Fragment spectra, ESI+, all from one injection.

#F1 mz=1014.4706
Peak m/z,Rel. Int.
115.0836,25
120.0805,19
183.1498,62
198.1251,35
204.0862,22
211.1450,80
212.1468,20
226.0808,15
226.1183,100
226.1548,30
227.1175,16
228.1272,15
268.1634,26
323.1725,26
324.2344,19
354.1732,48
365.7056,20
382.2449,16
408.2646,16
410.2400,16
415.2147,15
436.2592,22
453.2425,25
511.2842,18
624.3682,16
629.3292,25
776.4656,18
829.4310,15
Low-mass fragments fit 120.0805 C8H10N+. Commonly read as 120.0805 (phenylalanine immonium), though other structures fit. No confident formula. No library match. Elutes at 4.9 min.

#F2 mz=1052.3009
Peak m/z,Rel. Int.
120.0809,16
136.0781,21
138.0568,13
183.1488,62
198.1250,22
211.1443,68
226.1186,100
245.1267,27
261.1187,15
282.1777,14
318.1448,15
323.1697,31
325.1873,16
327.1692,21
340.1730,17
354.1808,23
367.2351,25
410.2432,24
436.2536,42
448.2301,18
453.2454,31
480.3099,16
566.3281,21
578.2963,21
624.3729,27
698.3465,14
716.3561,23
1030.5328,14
Low-mass fragments fit 120.0809 C8H10N+. Commonly read as 120.0809 (phenylalanine immonium), though other structures fit. No confident formula. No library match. Elutes at 5.0 min.

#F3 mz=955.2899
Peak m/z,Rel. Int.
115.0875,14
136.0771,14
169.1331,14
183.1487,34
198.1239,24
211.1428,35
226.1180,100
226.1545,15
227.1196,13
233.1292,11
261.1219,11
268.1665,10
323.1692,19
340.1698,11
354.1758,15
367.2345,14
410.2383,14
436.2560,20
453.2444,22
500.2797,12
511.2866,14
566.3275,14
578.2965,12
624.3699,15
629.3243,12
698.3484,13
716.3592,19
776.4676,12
Low-mass fragments fit 169.1331 C9H17N2O+. No confident formula. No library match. Elutes at 5.0 min.

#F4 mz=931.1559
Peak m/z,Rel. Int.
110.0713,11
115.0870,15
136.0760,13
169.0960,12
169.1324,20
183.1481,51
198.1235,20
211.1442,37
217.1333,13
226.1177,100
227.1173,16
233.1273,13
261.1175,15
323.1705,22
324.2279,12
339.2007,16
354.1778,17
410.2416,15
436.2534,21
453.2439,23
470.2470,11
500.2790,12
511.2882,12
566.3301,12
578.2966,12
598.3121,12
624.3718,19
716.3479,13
Low-mass fragments fit 136.0760 C8H10NO+, 115.0870 C5H11N2O+. No confident formula. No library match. Elutes at 5.0 min.

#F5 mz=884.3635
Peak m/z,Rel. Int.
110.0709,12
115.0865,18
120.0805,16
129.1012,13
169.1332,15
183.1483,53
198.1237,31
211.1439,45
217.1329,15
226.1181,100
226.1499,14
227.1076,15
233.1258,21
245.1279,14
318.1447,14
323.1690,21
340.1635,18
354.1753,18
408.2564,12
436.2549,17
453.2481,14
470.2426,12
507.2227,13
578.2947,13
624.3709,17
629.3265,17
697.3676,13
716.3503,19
Low-mass fragments fit 169.1332 C9H17N2O+, 120.0805 C8H10N+, 115.0865 C5H11N2O+, 110.0709 C5H8N3+. Commonly read as 120.0805 (phenylalanine immonium), though other structures fit. No confident formula. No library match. Elutes at 5.0 min.

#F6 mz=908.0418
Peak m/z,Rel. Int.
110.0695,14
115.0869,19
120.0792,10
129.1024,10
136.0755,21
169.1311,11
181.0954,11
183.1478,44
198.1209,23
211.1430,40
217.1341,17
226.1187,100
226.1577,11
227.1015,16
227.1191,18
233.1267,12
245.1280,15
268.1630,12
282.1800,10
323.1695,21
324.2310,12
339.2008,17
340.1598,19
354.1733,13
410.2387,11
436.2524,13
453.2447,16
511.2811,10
Low-mass fragments fit 136.0755 C8H10NO+, 129.1024 C6H13N2O+, 115.0869 C5H11N2O+. Commonly read as 136.0755 (tyrosine immonium), though other structures fit. No confident formula. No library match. Elutes at 5.1 min.

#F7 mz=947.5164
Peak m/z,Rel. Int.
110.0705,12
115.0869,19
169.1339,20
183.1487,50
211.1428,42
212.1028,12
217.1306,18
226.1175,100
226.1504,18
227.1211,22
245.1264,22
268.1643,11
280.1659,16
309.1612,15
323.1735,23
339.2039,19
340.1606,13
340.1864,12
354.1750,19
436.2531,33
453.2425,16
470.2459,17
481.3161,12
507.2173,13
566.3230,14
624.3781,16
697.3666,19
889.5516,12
Low-mass fragments fit 169.1339 C9H17N2O+, 115.0869 C5H11N2O+, 110.0705 C5H8N3+. No confident formula. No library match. Elutes at 5.1 min.

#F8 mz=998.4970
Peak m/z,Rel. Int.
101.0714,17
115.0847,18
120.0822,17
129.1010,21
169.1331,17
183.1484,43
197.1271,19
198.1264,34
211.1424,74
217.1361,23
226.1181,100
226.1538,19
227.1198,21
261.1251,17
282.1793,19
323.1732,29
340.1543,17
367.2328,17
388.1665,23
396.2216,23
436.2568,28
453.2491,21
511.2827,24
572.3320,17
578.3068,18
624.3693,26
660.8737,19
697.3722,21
Low-mass fragments fit 101.0714 C4H9N2O+. No confident formula. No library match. Elutes at 5.1 min.

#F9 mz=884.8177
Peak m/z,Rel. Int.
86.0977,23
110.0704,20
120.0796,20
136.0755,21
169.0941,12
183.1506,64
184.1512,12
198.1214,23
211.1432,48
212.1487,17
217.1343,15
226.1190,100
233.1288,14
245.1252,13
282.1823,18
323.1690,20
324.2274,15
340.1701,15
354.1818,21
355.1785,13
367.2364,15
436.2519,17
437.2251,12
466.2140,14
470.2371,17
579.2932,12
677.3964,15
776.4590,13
Low-mass fragments fit 136.0755 C8H10NO+, 120.0796 C8H10N+, 110.0704 C5H8N3+. Commonly read as 136.0755 (tyrosine immonium), 120.0796 (phenylalanine immonium), 110.0704 (histidine immonium), though other structures fit. No confident formula. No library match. Elutes at 5.2 min.

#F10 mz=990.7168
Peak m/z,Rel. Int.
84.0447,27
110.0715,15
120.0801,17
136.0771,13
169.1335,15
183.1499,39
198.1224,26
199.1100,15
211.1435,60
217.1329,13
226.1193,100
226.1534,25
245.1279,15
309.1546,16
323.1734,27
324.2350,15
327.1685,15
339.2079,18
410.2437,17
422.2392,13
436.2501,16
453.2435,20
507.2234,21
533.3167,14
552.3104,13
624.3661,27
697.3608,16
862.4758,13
Low-mass fragments fit 169.1335 C9H17N2O+, 120.0801 C8H10N+, 84.0447 C4H6NO+. Commonly read as 120.0801 (phenylalanine immonium), 84.0447 (glutamate or glutamine fragment), though other structures fit. No confident formula. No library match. Elutes at 5.2 min.

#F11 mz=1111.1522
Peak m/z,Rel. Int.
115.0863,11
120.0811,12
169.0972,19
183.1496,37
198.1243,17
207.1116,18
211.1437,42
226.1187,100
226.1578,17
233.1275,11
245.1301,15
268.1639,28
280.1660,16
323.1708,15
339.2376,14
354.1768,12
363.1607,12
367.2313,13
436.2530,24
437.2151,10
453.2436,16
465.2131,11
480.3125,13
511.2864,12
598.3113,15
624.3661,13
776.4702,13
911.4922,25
Low-mass fragments fit 120.0811 C8H10N+, 115.0863 C5H11N2O+. No confident formula. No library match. Elutes at 5.3 min.

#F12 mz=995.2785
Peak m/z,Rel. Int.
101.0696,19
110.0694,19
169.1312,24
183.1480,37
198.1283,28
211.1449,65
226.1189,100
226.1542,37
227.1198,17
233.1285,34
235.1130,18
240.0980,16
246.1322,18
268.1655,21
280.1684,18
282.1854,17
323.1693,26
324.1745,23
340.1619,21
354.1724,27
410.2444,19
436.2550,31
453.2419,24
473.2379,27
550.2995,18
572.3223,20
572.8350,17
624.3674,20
No confident formula. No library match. Elutes at 5.4 min.

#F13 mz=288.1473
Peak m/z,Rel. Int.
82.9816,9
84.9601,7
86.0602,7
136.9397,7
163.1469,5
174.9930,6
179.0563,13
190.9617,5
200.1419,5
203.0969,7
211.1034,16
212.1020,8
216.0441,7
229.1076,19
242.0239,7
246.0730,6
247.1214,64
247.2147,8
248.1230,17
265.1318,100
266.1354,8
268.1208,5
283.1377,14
Low-mass fragments fit 86.0602 C4H8NO+. No confident formula. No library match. Elutes at 6.2 min.

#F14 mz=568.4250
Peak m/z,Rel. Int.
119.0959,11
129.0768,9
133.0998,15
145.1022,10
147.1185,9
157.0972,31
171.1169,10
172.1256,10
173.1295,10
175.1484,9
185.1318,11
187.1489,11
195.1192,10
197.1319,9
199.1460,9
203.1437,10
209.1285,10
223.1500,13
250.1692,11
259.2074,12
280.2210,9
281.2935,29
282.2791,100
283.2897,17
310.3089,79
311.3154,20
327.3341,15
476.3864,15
Low-mass fragments fit 171.1169 C13H15+. No confident formula. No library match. Elutes at 9.2 min.

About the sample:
Source: Homo sapiens
Acquired on: maXis
This injection: extract: methanol-water (4:1); clinical group: healthy; material: breast milk; method: positive ESI, C18 RP-UPLC, maXis Impact, 5 uL injection
